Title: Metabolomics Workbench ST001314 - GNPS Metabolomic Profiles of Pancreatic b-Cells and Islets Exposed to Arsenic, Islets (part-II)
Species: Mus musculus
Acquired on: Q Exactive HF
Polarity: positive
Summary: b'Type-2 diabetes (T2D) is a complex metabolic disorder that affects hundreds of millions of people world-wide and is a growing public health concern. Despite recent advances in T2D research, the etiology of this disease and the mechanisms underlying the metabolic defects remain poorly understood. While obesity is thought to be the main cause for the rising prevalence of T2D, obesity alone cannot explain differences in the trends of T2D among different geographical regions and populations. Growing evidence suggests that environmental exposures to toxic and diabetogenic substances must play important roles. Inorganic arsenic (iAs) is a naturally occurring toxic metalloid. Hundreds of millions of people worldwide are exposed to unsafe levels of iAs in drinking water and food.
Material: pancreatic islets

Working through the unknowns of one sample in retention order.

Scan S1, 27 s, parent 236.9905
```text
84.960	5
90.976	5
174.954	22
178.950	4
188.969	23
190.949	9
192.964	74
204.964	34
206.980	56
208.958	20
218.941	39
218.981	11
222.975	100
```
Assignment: Likely inorganic or metal-containing ion.

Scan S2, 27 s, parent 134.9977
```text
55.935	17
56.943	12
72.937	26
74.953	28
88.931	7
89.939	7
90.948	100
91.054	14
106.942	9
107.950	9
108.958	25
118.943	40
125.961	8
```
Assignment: Likely inorganic or metal-containing ion.

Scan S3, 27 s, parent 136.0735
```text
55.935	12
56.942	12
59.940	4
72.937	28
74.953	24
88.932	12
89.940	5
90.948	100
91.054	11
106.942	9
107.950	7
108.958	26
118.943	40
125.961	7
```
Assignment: Likely inorganic or metal-containing ion.

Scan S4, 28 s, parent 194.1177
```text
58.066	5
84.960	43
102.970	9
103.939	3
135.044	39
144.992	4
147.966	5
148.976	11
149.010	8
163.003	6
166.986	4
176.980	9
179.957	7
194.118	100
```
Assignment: Ion formula C11H16NO2+; adduct and structure open. This scan alone may not settle the call.

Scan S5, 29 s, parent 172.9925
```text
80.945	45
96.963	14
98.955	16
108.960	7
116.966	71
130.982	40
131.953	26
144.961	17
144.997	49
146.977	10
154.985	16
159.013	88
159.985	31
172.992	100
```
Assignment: Likely inorganic or metal-containing ion.

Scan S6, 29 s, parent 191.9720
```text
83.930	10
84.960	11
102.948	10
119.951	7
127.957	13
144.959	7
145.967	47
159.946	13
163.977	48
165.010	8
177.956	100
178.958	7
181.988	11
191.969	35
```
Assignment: Likely inorganic or metal-containing ion.

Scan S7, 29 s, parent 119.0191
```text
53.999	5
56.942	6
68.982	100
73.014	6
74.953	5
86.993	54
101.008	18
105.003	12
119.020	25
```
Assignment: Likely magnesium adduct ion: MgC2H7O4+.

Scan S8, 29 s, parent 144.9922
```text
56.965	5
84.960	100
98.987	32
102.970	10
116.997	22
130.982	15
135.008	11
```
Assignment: Likely inorganic or metal-containing ion.

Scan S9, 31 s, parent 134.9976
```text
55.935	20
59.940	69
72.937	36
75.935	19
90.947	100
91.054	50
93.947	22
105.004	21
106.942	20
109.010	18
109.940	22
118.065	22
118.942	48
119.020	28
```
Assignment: Likely inorganic or metal-containing ion.

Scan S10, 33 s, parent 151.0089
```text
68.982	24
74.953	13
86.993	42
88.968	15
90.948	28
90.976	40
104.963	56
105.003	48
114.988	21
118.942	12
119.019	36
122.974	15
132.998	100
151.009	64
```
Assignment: Likely magnesium adduct ion: MgC2H7O6+.

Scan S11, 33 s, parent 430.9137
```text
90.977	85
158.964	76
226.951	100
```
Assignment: Likely inorganic or metal-containing ion.

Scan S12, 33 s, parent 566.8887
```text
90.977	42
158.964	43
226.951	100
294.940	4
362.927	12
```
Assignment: Likely inorganic or metal-containing ion.

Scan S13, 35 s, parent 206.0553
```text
80.948	32
86.096	14 "C5H12N+"
146.982	100 "C2H5NaO4P+ loss of C3H9N"
206.055	46 "C5H14NNaO4P+ precursor"
```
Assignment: Likely Phosphocholine, C[N+](C)(C)CCOP(=O)([O-])O (C5H14NO4P, [M+Na]+). Likely class: Organic phosphoric acids and derivatives.
Ranked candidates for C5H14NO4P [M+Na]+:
- Phosphocholine, C[N+](C)(C)CCOP(=O)([O-])O: 73%
- something else: 27%

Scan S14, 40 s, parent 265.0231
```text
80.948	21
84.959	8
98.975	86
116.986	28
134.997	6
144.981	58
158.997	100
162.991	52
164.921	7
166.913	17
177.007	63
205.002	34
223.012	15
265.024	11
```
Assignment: Likely calcium adduct ion: CaC7H13O8+.

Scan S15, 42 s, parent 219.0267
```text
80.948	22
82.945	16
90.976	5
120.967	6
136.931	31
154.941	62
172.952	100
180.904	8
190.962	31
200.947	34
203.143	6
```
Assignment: Likely inorganic or metal-containing ion.

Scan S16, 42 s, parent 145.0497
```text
60.081	41
69.034	5 "C4H5O+ loss of C2H4O3"
71.050	5 "C4H7O+ loss of C2H2O3"
84.960	32
85.029	13 "C4H5O2+ loss of C2H4O2"
87.044	100 "C4H7O2+ loss of C2H2O2"
99.044	21 "C5H7O2+ loss of CH2O2"
100.076	6
102.970	4
116.967	7
127.039	8 "C6H7O3+ loss of H2O"
130.982	34
135.008	6
145.050	11 "C6H9O4+ precursor"
```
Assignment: Best ion formula, uncertain: C6H9O4+.

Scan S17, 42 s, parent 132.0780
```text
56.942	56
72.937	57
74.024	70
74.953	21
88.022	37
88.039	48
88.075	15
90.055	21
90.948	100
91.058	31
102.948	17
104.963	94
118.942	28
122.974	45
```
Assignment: No formula scored well. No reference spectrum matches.

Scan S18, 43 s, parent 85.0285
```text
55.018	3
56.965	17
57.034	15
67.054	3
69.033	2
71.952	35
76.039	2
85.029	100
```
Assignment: Ion C4H5O2+, likely [M+H]+ of C4H4O2; structure open.

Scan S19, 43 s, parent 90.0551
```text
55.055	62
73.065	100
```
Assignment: Best ion formula, uncertain: C3H8NO2+. Some main peaks are unassigned, so the spectrum may be mixed.

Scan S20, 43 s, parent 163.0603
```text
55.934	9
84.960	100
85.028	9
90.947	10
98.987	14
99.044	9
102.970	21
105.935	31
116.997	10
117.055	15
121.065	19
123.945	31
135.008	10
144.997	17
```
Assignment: Best ion formula, uncertain: C6H11O5+. Some main peaks are unassigned, so the spectrum may be mixed.

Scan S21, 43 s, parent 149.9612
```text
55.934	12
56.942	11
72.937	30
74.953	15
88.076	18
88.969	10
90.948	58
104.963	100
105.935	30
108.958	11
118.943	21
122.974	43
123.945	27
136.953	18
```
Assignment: Likely inorganic or metal-containing ion.

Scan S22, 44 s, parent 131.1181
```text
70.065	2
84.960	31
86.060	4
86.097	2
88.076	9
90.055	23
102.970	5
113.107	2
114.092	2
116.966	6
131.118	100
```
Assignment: Best ion formula, uncertain: C6H15N2O+.

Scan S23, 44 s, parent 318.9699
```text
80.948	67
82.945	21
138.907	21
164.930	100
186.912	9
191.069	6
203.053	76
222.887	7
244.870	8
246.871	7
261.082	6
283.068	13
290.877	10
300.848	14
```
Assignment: Likely inorganic or metal-containing ion.

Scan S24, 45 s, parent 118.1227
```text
58.066	2 "C3H8N+ loss of C3H8O"
59.073	3
72.081	11 "C4H10N+ loss of C2H6O"
74.096	4 "C4H12N+ loss of C2H4O"
100.112	35 "C6H14N+ loss of H2O"
118.122	100 "C6H16NO+ precursor"
```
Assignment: Likely N,N-Diethylethanolamine, CCN(CC)CCO (C6H15NO, [M+H]+). Likely class: Organonitrogen compounds.
Ranked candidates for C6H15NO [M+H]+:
- N,N-Diethylethanolamine, CCN(CC)CCO: 89%
- something else: 11%

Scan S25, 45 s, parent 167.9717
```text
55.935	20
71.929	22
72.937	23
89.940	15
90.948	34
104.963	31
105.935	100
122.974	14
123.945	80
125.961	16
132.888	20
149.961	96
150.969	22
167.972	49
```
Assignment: Likely inorganic or metal-containing ion.

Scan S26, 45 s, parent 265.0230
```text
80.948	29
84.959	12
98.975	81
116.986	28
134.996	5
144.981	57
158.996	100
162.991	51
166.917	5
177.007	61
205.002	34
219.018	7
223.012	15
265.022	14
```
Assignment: Likely calcium adduct ion: CaC7H13O8+.

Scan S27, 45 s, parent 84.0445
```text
56.050	18 "C3H6N+ loss of CO"
56.965	6
57.034	2 "C3H5O+ loss of HCN"
71.952	13
84.044	100 "C4H6NO+ precursor"
```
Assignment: Ion formula C4H6NO+; adduct and structure open. This scan alone may not settle the call.

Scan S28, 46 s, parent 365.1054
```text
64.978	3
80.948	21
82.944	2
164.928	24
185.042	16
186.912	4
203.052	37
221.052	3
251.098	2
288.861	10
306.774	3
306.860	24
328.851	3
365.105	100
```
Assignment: Ion C12H22NaO11+, likely [M+Na]+ of C12H22O11; structure open.

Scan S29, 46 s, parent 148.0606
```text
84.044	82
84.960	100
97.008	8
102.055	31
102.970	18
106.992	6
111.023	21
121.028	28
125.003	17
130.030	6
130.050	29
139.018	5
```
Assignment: Likely glutamic acid, NC(CCC(=O)O)C(=O)O (C5H9NO4, [M+H]+).
